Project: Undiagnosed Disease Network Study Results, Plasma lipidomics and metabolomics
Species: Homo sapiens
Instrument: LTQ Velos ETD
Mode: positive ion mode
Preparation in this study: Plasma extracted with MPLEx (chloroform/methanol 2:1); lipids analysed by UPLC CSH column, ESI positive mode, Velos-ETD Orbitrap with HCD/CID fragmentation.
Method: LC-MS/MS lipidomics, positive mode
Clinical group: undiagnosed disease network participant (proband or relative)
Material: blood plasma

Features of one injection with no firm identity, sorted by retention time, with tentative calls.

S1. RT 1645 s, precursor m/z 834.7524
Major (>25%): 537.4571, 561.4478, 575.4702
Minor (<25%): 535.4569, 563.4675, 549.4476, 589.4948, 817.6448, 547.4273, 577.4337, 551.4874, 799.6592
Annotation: Composition C52H100NO6+; not identified further. A better scan would help confirm this. Much of the strong signal is not assigned to this ion.

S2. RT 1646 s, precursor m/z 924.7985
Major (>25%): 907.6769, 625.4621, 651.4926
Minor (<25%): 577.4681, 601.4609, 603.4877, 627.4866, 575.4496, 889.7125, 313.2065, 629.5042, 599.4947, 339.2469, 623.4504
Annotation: Tentative composition C59H106NO6+. Much of the strong signal is not assigned to this ion.

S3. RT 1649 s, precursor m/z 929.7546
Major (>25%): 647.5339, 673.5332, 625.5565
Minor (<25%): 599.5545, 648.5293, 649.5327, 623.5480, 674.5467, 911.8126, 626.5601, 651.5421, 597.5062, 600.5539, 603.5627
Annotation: Composition C59H102NaO6+; not identified further. A better scan would help confirm this.

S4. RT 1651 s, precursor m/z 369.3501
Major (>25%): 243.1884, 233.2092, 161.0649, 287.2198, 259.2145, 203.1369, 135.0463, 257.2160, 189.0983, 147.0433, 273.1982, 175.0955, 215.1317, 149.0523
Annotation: Tentative composition C27H45+. A better scan would help confirm this. Much of the strong signal is not assigned to this ion.

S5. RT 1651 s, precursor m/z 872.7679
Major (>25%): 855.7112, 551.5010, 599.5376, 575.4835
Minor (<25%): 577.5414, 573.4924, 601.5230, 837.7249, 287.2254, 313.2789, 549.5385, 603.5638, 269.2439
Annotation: Composition C55H102NO6+; not identified further.

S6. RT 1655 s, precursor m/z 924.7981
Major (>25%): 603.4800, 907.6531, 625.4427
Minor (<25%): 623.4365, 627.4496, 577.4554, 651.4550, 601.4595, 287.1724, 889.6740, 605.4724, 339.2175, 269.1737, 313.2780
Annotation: Tentative composition C59H106NO6+. Much of the strong signal is not assigned to this ion.

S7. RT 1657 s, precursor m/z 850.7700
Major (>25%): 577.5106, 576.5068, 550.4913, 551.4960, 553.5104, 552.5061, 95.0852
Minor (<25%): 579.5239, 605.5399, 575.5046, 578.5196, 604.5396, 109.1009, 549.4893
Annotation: By mass alone: 109.1009 C8H13+, 95.0852 C7H11+.

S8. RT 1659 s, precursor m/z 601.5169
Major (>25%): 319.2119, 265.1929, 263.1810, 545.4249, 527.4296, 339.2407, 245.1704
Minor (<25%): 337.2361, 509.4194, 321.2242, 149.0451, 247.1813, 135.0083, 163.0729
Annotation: Tentative composition C39H69O4+. A better scan would help confirm this. Much of the strong signal is not assigned to this ion.
